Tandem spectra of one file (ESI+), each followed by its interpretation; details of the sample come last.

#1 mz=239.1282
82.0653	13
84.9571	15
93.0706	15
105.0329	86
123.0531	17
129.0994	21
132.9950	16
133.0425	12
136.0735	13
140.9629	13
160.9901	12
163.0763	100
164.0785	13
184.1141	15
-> Tentative composition C13H19O4+. Much of the strong signal is not assigned to this ion. Eluted at 1.4 min.

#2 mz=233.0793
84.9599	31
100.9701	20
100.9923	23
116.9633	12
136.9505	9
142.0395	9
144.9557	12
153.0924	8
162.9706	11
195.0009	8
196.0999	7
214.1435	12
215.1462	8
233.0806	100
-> Formula: undetermined. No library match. Eluted at 1.5 min.

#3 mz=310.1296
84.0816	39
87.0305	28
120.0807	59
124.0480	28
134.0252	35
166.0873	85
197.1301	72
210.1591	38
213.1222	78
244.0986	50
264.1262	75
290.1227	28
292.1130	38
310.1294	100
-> Tentative composition C15H20NO6+. Eluted at 1.5 min.

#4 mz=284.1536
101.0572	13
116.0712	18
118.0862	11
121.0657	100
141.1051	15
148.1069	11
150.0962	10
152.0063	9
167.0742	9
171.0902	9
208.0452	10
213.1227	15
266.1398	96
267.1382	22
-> By mass alone: 121.0657 C8H9O+, 118.0862 C5H12NO2+. Formula: undetermined. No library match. Eluted at 1.4 min.

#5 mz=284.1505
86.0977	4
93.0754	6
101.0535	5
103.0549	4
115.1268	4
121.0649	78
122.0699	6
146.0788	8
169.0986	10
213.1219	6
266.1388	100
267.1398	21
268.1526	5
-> [M+H]+ of C14H21NO5; a weak lead is 3,4,5,6-tetrahydroxy-2-(2-phenylethylamino)hexanal, O=CC(NCCc1ccccc1)C(O)C(O)C(O)CO or something close to it. This scan alone may not settle the call. (p = 0.57). Eluted at 1.5 min.
Possible structures for C14H21NO5 [M+H]+ (probability): 3,4,5,6-tetrahydroxy-2-(2-phenylethylamino)hexanal, O=CC(NCCc1ccccc1)C(O)C(O)C(O)CO, p=40%; not listed, p=60%
Annotated peaks: 103.0549 C8H7+; 121.0649 C8H9O+; 266.1388 C14H20NO4+

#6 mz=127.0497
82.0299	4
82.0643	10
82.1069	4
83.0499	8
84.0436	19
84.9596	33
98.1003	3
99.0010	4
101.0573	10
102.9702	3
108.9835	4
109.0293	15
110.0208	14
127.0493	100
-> Losses from the precursor: HNCO to 84.0436. By mass alone: 83.0499 C5H7O+. Formula: undetermined. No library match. Eluted at 1.5 min.

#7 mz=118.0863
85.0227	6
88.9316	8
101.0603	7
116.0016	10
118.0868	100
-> Ion formula C5H12NO2+; adduct and structure open. Eluted at 1.5 min.

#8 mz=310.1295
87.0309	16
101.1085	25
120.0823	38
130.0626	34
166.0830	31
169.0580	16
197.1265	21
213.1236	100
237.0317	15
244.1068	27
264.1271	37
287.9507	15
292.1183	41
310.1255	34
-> Tentative composition C15H20NO6+. Much of the strong signal is not assigned to this ion. Eluted at 1.6 min.

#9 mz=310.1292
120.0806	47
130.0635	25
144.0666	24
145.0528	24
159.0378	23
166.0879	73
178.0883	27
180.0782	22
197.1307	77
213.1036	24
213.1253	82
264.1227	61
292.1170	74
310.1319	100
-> Losses from the precursor: CH2O2 to 264.1227. By mass alone: 144.0666 C6H10NO3+, 120.0806 C8H10N+. Possible markers: 120.0806 (phenylalanine immonium). Formula: undetermined. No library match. Eluted at 1.5 min.

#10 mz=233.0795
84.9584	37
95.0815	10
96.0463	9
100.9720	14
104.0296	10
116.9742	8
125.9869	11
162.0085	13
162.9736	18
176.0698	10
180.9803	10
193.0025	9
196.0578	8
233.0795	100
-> Tentative composition C11H14NaO4+. Another ion of the same compound would help confirm this. Eluted at 1.5 min.

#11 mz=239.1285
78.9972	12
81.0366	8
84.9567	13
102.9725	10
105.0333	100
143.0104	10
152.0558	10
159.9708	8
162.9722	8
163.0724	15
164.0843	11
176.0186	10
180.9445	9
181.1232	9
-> Tentative composition C13H19O4+. Class: Benzene and substituted derivatives. (p = 0.78). Eluted at 1.6 min.
Annotated peaks: 105.0333 C7H5O+; 164.0843 C10H12O2+•; 181.1232 C11H17O2+

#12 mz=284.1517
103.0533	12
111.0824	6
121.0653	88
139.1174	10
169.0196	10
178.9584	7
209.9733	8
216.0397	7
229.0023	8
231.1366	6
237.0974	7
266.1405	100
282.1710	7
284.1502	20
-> Tentative composition C15H18N5O+. (p = 0.58). Eluted at 1.4 min.
Possible structures for C15H17N5O [M+H]+ (probability): [3-[[6-(dimethylamino)purin-9-yl]methyl]phenyl]methanol, CN(C)c1ncnc2c1ncn2Cc1cccc(CO)c1, p=22%; not listed, p=78%
Annotated peaks: 121.0653 C8H9O+; 266.1405 C15H16N5+; 284.1502 C15H18N5O+ precursor

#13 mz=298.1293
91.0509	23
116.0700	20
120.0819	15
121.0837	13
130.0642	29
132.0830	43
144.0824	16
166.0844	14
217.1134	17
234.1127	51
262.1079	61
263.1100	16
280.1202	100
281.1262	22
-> Ion formula C14H20NO6+; adduct and structure open. This scan alone may not settle the call. Eluted at 1.6 min.

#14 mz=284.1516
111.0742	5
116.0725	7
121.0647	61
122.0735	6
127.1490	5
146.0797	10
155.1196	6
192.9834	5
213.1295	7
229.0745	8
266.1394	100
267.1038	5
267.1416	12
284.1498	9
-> [M+H]+ of C14H21NO5; a weak lead is 3,4,5,6-tetrahydroxy-2-(2-phenylethylamino)hexanal, O=CC(NCCc1ccccc1)C(O)C(O)C(O)CO or something close to it. This scan alone may not settle the call. (p = 0.54). Eluted at 1.4 min.
Possible structures for C14H21NO5 [M+H]+ (probability): 3,4,5,6-tetrahydroxy-2-(2-phenylethylamino)hexanal, O=CC(NCCc1ccccc1)C(O)C(O)C(O)CO, p=36%; not listed, p=64%
Annotated peaks: 121.0647 C8H9O+; 127.1490 C9H19+; 266.1394 C14H20NO4+; 284.1498 C14H22NO5+ precursor

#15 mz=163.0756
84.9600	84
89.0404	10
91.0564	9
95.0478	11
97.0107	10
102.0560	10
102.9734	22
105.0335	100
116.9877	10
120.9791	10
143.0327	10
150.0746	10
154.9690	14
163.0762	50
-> Ion formula C10H11O2+; adduct and structure open. Eluted at 1.4 min.

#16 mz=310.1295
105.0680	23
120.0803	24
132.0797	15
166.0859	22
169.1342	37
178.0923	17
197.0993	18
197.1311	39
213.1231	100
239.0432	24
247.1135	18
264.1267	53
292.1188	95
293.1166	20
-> Losses from the precursor: H2O to 292.1188. By mass alone: 120.0803 C8H10N+. Possible markers: 120.0803 (phenylalanine immonium). Formula: undetermined. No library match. Eluted at 1.5 min.

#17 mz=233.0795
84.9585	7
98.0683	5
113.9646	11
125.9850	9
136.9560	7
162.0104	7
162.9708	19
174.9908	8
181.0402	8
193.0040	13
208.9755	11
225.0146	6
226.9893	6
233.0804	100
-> Formula: undetermined. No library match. Eluted at 1.5 min.

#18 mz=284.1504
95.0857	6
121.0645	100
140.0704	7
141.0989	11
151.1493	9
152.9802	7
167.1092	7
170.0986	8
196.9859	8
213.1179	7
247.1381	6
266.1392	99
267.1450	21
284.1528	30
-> Tentative composition C14H22NO5+. (p = 0.53). Eluted at 1.5 min.
Annotated peaks: 95.0857 C7H11+; 121.0645 C8H9O+; 140.0704 C7H10NO2+; 151.1493 C11H19+; 266.1392 C14H20NO4+; 284.1528 C14H22NO5+ precursor

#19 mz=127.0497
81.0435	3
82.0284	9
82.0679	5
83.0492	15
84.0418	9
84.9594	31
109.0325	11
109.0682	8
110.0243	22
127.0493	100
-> Losses from the precursor: CH3NO to 82.0284, CH2O2 to 81.0435. By mass alone: 110.0243 C5H4NO2+, 83.0492 C5H7O+, 82.0284 C4H4NO+. Formula: undetermined. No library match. Eluted at 1.5 min.

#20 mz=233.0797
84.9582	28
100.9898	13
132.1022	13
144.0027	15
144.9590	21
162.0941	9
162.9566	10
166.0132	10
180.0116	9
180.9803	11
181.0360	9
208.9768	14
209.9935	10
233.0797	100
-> Formula: undetermined. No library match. Eluted at 1.5 min.

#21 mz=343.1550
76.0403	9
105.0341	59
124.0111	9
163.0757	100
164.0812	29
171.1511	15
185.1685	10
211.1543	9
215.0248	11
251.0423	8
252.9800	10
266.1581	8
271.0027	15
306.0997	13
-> Likely Di(propylene glycol) dibenzoate, CC(COCC(C)OC(=O)c1ccccc1)OC(=O)c1ccccc1 or a close isomer (C20H22O5, [M+H]+). (p = 0.74). Eluted at 1.4 min.
Possible structures for C20H22O5 [M+H]+ (probability): Di(propylene glycol) dibenzoate, CC(COCC(C)OC(=O)c1ccccc1)OC(=O)c1ccccc1, p=44%; 2-(2-benzoyloxypropoxy)propyl benzoate, CC(COC(=O)c1ccccc1)OCC(C)OC(=O)c1ccccc1, p=21%; 3-(3-benzoyloxypropoxy)propyl benzoate, O=C(OCCCOCCCOC(=O)c1ccccc1)c1ccccc1, p=11%; 3-(2-benzoyloxypropoxy)propyl benzoate, CC(COCCCOC(=O)c1ccccc1)OC(=O)c1ccccc1, p=3%; not listed, p=21%
Annotated peaks: 105.0341 C7H5O+; 163.0757 C10H11O2+

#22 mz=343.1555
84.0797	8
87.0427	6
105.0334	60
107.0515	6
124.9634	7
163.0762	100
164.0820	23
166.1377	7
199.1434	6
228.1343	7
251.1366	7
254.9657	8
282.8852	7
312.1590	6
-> Likely Di(propylene glycol) dibenzoate, CC(COCC(C)OC(=O)c1ccccc1)OC(=O)c1ccccc1 or a close isomer (C20H22O5, [M+H]+). Class: Benzene and substituted derivatives. (p = 0.74). Eluted at 1.4 min.
Possible structures for C20H22O5 [M+H]+ (probability): Di(propylene glycol) dibenzoate, CC(COCC(C)OC(=O)c1ccccc1)OC(=O)c1ccccc1, p=45%; 2-(2-benzoyloxypropoxy)propyl benzoate, CC(COC(=O)c1ccccc1)OCC(C)OC(=O)c1ccccc1, p=19%; 3-(3-benzoyloxypropoxy)propyl benzoate, O=C(OCCCOCCCOC(=O)c1ccccc1)c1ccccc1, p=7%; not listed, p=29%
Annotated peaks: 105.0334 C7H5O+; 163.0762 C10H11O2+

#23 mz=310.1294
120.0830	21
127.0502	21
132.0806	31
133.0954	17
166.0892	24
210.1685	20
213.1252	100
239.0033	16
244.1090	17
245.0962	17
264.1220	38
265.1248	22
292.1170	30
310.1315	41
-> Tentative composition C15H20NO6+. This scan alone may not settle the call. Much of the strong signal is not assigned to this ion. Eluted at 1.6 min.

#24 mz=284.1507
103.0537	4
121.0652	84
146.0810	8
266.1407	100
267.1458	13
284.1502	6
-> Ion formula C14H22NO5+; adduct and structure open. This scan alone may not settle the call. Eluted at 1.6 min.

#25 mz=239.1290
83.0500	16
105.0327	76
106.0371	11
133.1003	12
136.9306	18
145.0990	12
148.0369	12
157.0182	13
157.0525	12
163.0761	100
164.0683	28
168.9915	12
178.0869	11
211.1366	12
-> Ion formula C13H19O4+; adduct and structure open. This scan alone may not settle the call. Eluted at 1.4 min.

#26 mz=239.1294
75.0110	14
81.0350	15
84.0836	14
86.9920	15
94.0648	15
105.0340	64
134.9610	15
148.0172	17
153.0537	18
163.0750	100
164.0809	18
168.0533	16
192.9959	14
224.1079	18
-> Tentative composition C13H19O4+. This scan alone may not settle the call. Much of the strong signal is not assigned to this ion. Eluted at 1.6 min.

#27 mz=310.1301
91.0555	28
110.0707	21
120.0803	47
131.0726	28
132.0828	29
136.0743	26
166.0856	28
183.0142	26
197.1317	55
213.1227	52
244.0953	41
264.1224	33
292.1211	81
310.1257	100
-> By mass alone: 120.0803 C8H10N+, 110.0707 C5H8N3+. Possible markers: 120.0803 (phenylalanine immonium), 110.0707 (histidine immonium). Formula: undetermined. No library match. Eluted at 1.6 min.

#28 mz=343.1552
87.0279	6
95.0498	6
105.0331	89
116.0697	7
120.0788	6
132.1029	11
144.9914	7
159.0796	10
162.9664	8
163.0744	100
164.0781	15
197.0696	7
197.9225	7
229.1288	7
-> Ion formula C20H23O5+; adduct and structure open. Eluted at 1.4 min.

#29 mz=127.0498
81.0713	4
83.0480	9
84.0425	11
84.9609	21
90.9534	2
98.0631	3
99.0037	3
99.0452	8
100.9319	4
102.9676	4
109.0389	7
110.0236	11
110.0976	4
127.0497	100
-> Losses from the precursor: NH3 to 110.0236, H2O to 109.0389. By mass alone: 110.0236 C5H4NO2+. Formula: undetermined. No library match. Eluted at 1.5 min.

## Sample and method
Organism or sample type: Homo sapiens
Mass spectrometer: maXis
This injection: recent antibiotic use: <1 month; clinical group: rotavirus vaccine non-responder; extract: ethanol extraction; material: stool
Study: CMI - UVA Fecal Metabolomics 10.11.2018
